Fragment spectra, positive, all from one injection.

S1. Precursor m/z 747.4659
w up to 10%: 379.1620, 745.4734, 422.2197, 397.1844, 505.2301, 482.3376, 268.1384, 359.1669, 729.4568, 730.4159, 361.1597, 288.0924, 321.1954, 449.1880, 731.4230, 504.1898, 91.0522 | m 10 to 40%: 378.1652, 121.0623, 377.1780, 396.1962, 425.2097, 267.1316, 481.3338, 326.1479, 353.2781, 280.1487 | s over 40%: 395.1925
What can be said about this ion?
Formula: undetermined. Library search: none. tR 1198 s.

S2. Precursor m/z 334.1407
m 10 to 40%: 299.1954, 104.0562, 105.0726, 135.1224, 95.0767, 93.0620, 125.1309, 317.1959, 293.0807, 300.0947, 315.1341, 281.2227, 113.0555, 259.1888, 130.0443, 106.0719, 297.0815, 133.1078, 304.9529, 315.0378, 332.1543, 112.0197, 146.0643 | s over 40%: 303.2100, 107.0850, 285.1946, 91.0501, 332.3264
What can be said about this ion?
By mass alone: 125.1309 C9H17+. Formula: undetermined. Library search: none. tR 1220 s.

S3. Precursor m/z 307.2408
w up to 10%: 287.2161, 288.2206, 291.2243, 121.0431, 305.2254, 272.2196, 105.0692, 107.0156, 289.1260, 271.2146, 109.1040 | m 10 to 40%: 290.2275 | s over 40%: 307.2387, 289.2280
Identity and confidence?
Best ion formula, uncertain: C16H36O3P+. tR 1170 s.

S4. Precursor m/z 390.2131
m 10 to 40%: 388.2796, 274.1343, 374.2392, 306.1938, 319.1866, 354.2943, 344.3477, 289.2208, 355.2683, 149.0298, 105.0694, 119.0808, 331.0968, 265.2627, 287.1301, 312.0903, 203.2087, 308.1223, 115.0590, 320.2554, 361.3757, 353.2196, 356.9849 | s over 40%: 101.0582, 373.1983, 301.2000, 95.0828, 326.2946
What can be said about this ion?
Formula: undetermined. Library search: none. tR 1190 s.

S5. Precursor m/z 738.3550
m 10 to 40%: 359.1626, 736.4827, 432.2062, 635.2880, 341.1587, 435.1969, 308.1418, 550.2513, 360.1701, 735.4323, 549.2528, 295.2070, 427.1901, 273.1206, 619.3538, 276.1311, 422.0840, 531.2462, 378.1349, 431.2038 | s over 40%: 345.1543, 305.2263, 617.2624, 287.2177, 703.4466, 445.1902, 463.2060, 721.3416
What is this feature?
Candidate ion formulas, none certain: C33H56NO17+, score 0.24. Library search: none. tR 1144 s.

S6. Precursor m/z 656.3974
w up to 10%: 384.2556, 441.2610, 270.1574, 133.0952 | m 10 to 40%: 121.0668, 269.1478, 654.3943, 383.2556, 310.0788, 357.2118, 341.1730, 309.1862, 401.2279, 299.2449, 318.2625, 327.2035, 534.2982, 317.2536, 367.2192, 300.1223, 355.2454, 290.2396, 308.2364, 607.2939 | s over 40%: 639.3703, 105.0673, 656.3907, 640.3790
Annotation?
Mass differences fit NH3 to 639.3703. By mass alone: 133.0952 C5H13N2O2+. Formula: undetermined. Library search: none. tR 1181 s.

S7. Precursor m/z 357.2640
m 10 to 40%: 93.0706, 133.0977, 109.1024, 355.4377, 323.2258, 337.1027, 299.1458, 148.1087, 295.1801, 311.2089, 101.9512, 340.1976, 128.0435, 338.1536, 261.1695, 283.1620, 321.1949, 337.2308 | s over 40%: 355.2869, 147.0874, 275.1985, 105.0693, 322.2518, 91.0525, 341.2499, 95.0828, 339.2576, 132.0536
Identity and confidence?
By mass alone: 109.1024 C8H13+, 93.0706 C7H9+. Formula: undetermined. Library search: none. tR 1223 s.

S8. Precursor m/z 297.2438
w up to 10%: 111.0809 [C7H11O+ loss of C11H22O2], 93.0677 [C7H9+], 135.0982, 104.0714, 137.0853, 106.0763, 99.0799 [C6H11O+ loss of C12H22O2], 115.0769, 147.1122, 187.1799, 282.2192, 128.1152, 96.0843, 171.1600, 281.2000, 140.0455, 136.9698, 145.0988, 150.1464 | m 10 to 40%: 109.1025 [C8H13+ loss of C10H20O3], 107.0798, 91.0495, 119.0874, 121.0945, 113.0973 [C7H13O+ loss of C11H20O2], 103.0497 | s over 40%: 105.0707 [C8H9+ loss of C10H24O3], 95.0565
Best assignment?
Best ion formula, uncertain: C18H33O3+. tR 1194 s.

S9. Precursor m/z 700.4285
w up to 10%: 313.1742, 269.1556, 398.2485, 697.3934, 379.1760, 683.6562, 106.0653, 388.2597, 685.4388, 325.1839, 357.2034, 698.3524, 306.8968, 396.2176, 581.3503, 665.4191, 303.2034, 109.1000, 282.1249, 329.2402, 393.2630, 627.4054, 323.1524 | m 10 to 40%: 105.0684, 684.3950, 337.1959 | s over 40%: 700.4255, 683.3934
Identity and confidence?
Mass differences fit NH3 to 683.3934. Candidate ion formulas, none certain: C36H62NO12+, score 0.21. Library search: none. tR 1180 s.

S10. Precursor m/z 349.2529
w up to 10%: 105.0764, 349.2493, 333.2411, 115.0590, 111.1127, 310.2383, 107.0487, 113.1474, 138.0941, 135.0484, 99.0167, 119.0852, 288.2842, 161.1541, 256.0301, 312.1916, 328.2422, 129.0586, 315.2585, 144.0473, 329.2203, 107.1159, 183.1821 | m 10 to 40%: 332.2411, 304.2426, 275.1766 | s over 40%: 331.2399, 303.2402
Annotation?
Mass differences fit H2O to 331.2399. Candidate ion formulas, none certain: C20H33N2O3+, score 0.49. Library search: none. tR 1187 s.

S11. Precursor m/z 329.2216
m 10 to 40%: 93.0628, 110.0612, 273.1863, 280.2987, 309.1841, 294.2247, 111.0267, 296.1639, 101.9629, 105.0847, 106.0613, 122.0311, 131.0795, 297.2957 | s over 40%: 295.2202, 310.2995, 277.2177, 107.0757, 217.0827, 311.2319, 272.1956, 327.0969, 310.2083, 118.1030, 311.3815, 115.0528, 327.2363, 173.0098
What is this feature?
By mass alone: 131.0795 C5H11N2O2+, 110.0612 C6H8NO+. Formula: undetermined. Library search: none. tR 1229 s.

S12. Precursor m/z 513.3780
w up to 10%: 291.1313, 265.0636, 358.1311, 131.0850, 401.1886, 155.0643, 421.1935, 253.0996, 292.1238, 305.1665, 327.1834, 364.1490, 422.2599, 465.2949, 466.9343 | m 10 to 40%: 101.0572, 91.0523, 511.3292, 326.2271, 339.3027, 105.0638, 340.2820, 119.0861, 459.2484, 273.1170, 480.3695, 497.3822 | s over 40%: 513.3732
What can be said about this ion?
By mass alone: 105.0638 C3H9N2O2+. Formula: undetermined. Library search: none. tR 1224 s.

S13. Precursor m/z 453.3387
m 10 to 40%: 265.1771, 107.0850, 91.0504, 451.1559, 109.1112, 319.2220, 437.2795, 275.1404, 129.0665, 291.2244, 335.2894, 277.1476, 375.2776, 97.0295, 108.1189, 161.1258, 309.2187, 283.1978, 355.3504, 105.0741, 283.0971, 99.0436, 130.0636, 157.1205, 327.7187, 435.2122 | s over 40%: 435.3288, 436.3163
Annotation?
Mass differences fit H2O to 435.3288. By mass alone: 97.0295 C5H5O2+. Candidate ion formulas, none certain: C24H45N4O4+, score 0.09. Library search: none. tR 1226 s.

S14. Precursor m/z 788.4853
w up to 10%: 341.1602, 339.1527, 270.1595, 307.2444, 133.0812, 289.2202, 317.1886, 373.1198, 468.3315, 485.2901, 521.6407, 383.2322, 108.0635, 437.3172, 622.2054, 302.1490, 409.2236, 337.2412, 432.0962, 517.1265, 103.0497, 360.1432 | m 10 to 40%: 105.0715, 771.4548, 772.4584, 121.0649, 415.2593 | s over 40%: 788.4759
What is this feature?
Mass differences fit NH3 to 771.4548. By mass alone: 108.0635 C3H10NO3+. Formula: undetermined. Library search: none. tR 1178 s.

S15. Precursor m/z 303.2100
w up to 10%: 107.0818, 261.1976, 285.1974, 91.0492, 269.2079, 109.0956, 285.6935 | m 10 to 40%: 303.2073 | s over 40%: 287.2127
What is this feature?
Candidate ion formulas, none certain: C16H32O3P+, score 0.55; C18H27N2O2+, score 0.44. If right, neutral C16H31O3P, [M+H]+. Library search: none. tR 1144 s.

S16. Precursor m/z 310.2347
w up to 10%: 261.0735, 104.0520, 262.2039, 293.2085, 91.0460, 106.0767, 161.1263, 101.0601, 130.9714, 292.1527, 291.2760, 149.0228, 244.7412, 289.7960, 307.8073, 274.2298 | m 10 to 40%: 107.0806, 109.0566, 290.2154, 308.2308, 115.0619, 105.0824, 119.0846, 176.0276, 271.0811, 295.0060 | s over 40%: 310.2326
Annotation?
Best ion formula, uncertain: C16H33NNaO3+. Another ion of the same compound would help confirm this. tR 1186 s.

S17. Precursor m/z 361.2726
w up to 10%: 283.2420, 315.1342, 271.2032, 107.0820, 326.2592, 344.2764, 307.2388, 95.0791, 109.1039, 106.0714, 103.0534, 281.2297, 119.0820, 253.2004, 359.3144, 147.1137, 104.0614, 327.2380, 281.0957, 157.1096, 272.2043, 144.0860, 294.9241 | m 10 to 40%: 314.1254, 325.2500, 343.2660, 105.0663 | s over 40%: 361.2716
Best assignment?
Mass differences fit 2 H2O to 325.2500, 3 H2O to 307.2388. Formula: undetermined. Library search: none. tR 1180 s.

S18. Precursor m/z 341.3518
w up to 10%: 298.3035, 292.1947, 105.0689, 322.2947, 321.0839, 298.1187, 307.8016, 289.2042, 121.0762, 224.1096, 279.0839, 301.1585, 314.2165, 323.2574, 264.2417, 227.1233, 339.1349, 291.2080, 310.2336, 325.2689, 135.0461, 205.8083, 107.0011, 265.2296, 283.1750 | m 10 to 40%: 297.2978 | s over 40%: 341.3519 [C21H45N2O+ precursor], 296.2917 [C19H38NO+ loss of C2H7N]
Annotation?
Best ion formula, uncertain: C21H45N2O+. A better scan would help confirm this. tR 1190 s.
Candidates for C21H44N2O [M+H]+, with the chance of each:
- N-[3-(dimethylamino)propyl]hexadecanamide, CCCCCCCCCCCCCCCC(=O)NCCCN(C)C (0.09)
- N-[2-(dimethylamino)ethyl]heptadecanamide, CCCCCCCCCCCCCCCCC(=O)NCCN(C)C (0.06)
- N-[2-(dimethylamino)ethyl]-N-methylhexadecanamide, CCCCCCCCCCCCCCCC(=O)N(C)CCN(C)C (0.03)
- other (0.82)

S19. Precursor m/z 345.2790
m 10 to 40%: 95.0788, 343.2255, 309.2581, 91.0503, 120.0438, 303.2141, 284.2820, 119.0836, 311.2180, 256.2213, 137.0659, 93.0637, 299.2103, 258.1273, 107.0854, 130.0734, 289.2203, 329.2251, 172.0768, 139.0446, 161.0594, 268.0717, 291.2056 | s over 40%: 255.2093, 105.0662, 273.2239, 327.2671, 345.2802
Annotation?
Best ion formula, uncertain: C23H37O2+. Much of the strong signal is not assigned to this ion. tR 1142 s.

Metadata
Sample origin: Bacteria (unidentified marine isolate)
Instrument: micrOTOF-Q II
Method: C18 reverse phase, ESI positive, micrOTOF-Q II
Insecticidal activity class: C
Extract: ethyl acetate
Material: bacterial culture extract
Medium: A1 liquid medium
Title: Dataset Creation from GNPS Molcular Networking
